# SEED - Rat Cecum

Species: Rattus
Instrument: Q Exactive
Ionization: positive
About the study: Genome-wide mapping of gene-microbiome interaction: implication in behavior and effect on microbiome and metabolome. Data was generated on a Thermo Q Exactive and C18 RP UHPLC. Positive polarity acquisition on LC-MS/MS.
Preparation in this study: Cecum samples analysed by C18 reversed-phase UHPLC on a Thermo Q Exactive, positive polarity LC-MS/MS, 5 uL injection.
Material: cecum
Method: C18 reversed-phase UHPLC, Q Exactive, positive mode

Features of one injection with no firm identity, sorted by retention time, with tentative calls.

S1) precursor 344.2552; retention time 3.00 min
MZ 70.066 int 62 id C4H8N+ / MZ 71.940 int 38 / MZ 72.081 int 276 id C4H10N+ / MZ 75.953 int 43 / MZ 85.065 int 1000 id C5H9O+ / MZ 86.096 int 423 id C5H12N+ / MZ 102.908 int 46 / MZ 185.165 int 290 id C10H21N2O+ / MZ 213.161 int 80
Identity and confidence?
Best ion formula, uncertain: C17H34N3O4+. This scan alone may not settle the call. Estimated probability 0.74.

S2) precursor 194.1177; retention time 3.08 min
MZ 58.066 int 180 id C3H8N+ / MZ 71.952 int 185 / MZ 107.049 int 20 / MZ 111.968 int 92 / MZ 112.967 int 11 / MZ 112.978 int 77 / MZ 123.842 int 11 / MZ 129.979 int 26 / MZ 130.989 int 81 / MZ 135.044 int 587 id C8H7O2+ / MZ 136.047 int 25 / MZ 148.977 int 11 / MZ 149.059 int 14 / MZ 194.117 int 1000 id precursor
What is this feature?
Likely formula C11H16NO2 ([M]+, ion C11H16NO2+). Estimated probability 0.81.
Chance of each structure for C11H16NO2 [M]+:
- (4-carboxyphenyl)methyl-trimethylazanium, C[N+](C)(C)Cc1ccc(C(=O)O)cc1: 48%
- (3-carboxyphenyl)methyl-trimethylazanium, C[N+](C)(C)Cc1cccc(C(=O)O)c1: 3%
- not listed: 49%

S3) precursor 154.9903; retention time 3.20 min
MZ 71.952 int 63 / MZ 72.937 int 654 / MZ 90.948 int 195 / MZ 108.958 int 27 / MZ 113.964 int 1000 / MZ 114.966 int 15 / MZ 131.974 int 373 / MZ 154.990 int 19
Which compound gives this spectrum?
Likely inorganic or metal-containing ion. Estimated probability 0.80.

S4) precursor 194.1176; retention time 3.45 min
MZ 58.066 int 205 id C3H8N+ / MZ 71.952 int 209 / MZ 107.049 int 26 id C7H7O+ / MZ 111.968 int 80 / MZ 112.978 int 70 / MZ 129.979 int 20 / MZ 130.989 int 85 / MZ 133.101 int 13 / MZ 135.044 int 580 id C8H7O2+ / MZ 136.047 int 22 / MZ 148.977 int 11 / MZ 172.901 int 10 / MZ 194.117 int 1000 id precursor
What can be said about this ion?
Likely formula C11H16NO2 ([M]+, ion C11H16NO2+). Estimated probability 0.81.
Chance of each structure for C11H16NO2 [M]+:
- (4-carboxyphenyl)methyl-trimethylazanium, C[N+](C)(C)Cc1ccc(C(=O)O)cc1: 48%
- (3-carboxyphenyl)methyl-trimethylazanium, C[N+](C)(C)Cc1cccc(C(=O)O)c1: 3%
- not listed: 49%

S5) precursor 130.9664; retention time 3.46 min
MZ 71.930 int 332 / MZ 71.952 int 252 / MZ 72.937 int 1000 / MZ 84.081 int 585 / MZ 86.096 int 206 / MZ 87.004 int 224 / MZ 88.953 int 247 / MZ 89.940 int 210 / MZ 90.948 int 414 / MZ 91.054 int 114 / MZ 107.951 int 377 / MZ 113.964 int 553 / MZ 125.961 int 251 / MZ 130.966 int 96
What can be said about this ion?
Likely inorganic or metal-containing ion. Estimated probability 0.80.

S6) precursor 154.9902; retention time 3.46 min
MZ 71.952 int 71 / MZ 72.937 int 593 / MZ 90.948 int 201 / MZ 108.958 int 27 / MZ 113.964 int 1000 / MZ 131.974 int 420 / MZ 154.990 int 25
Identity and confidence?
Likely inorganic or metal-containing ion. Estimated probability 0.80.

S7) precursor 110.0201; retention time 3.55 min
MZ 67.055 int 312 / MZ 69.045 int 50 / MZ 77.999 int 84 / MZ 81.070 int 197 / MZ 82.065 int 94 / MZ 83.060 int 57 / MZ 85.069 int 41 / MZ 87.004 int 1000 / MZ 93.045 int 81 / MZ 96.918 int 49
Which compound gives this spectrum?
Reads as magnesium adduct ion (MgC2H4N3O+). This scan alone may not settle the call. Estimated probability 0.90.

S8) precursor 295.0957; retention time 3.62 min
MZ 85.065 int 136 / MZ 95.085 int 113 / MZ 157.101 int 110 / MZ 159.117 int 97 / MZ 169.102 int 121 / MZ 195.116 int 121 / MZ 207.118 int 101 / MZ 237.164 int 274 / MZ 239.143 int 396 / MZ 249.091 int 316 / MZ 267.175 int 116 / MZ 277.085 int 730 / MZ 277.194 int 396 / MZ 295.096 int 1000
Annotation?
Best ion formula, uncertain: C18H15O4+.
